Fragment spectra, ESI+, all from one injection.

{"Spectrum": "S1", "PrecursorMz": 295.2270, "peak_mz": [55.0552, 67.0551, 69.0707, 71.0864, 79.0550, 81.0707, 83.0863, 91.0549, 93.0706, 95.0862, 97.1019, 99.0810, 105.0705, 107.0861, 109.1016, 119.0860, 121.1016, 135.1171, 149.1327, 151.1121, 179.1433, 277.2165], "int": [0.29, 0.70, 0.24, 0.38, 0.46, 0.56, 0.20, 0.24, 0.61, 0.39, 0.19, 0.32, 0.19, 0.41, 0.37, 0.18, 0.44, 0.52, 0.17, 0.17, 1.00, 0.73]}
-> Precursor loses H2O to 277.2165. Peaks explained: 277.2165 C18H29O2+, 179.1433 C12H19O+, 135.1171 C10H15+, 93.0706 C7H9+, 81.0707 C6H9+, 67.0551 C5H7+. Tentatively the lipid FA 18:3;O (C18H30O3, [M+H]+). Confidence 0.54. Collision energy 27.5.

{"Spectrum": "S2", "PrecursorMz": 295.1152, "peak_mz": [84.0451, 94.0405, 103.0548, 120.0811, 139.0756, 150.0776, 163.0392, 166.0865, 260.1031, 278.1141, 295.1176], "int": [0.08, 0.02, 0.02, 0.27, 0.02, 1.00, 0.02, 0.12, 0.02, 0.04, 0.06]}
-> Main product ions: 150.0776 C6H8N5+, 120.0811 C8H10N+, 84.0451 C4H6NO+. Best ion formula, uncertain: C11H15N6O4+. Confidence 0.56. Collision energy 27.5.
Ranked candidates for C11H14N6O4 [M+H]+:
CNc1ncnc2c1ncn2C1OC(C(=O)O)C(N)C1O 16%
CC(O)C(NC(=O)N(C)c1ncnc2nc[nH]c12)C(=O)O 4%
other 80%

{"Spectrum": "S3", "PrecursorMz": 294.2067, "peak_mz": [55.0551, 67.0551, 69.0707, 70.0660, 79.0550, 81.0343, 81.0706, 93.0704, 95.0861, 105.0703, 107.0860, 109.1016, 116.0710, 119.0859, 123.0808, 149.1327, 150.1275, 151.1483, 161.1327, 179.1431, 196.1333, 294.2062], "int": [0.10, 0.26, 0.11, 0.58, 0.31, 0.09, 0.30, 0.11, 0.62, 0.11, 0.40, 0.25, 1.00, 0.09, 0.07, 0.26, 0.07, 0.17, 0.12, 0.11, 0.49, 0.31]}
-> Assigned ions: 116.0710 C5H10NO2+, 95.0861 C7H11+, 70.0660 C4H8N+. C17H28NO3+; most likely C17H27NO3 as [M+H]+. No structure assigned. Confidence 0.72. Collision energy 27.5.

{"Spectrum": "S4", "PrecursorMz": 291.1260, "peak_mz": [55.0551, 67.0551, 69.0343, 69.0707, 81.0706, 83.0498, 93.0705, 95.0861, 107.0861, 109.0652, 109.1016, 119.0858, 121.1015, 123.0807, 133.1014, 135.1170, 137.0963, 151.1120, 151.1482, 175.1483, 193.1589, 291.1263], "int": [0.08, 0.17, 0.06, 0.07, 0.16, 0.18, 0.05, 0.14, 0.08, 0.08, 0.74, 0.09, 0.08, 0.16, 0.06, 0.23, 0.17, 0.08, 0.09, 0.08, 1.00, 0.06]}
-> Assigned ions: 193.1589 C13H21O+, 137.0963 C9H13O+, 135.1170 C10H15+, 109.1016 C8H13+, 83.0498 C5H7O+, 67.0551 C5H7+. C13H23O5S+; most likely C13H22O5S as [M+H]+. No structure assigned. Confidence 0.89. Collision energy 27.5.
Ranked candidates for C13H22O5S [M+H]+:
CC1=CC(=O)CC(C)(C)C1CCC(C)OS(=O)(=O)O (in silico) 15%
other 85%

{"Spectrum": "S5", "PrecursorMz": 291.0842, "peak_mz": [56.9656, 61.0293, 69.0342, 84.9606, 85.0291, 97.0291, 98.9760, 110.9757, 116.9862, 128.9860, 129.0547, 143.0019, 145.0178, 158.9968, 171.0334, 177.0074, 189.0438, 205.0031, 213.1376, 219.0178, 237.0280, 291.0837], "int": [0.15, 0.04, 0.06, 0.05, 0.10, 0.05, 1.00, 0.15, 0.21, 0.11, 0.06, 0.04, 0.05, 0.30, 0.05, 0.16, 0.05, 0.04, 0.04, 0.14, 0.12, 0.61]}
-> Likely calcium adduct ion: CaC7H20N2O6Na+. Confidence 0.57. Collision energy 27.5.

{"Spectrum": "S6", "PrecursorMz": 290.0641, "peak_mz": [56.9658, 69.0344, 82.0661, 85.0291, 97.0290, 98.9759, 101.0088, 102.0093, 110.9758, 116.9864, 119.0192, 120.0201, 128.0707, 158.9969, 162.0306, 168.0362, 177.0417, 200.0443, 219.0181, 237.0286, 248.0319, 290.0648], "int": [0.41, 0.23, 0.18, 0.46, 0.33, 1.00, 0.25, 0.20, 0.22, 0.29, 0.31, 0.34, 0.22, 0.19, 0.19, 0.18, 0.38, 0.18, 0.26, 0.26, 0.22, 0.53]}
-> Low-mass fragments fit 128.0707 C6H10NO2+, 97.0290 C5H5O2+, 85.0291 C4H5O2+. Collision energy 27.5.

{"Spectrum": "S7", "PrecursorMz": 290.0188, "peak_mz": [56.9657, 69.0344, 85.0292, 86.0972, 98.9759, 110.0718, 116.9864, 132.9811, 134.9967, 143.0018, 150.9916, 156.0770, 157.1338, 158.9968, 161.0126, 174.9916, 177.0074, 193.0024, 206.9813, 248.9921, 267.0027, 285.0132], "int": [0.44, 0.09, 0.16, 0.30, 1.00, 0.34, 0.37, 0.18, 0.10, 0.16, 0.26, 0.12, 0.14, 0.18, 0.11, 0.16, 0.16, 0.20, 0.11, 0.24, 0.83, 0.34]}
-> Likely calcium adduct ion: CaC8H12NO8+. Confidence 0.54. Collision energy 27.5.

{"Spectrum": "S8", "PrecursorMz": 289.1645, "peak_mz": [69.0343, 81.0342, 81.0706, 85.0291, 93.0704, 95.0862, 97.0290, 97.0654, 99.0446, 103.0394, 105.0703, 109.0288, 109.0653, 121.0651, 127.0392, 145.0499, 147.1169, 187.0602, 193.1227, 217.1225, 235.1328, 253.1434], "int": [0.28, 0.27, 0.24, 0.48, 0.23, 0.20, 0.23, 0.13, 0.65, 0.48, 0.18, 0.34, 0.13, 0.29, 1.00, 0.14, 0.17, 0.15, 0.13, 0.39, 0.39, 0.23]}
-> Precursor loses 2 H2O to 253.1434, 3 H2O to 235.1328. Fragment formulas: 235.1328 C14H19O3+, 217.1225 C14H17O2+, 127.0392 C6H7O3+, 103.0394 C4H7O3+, 99.0446 C5H7O2+, 85.0291 C4H5O2+. Best ion formula, uncertain: C14H25O6+. Confidence 0.71. Collision energy 27.5.

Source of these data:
Organism listed for the study: Melia azedarach
Mass spectrometer: Q Exactive
Title: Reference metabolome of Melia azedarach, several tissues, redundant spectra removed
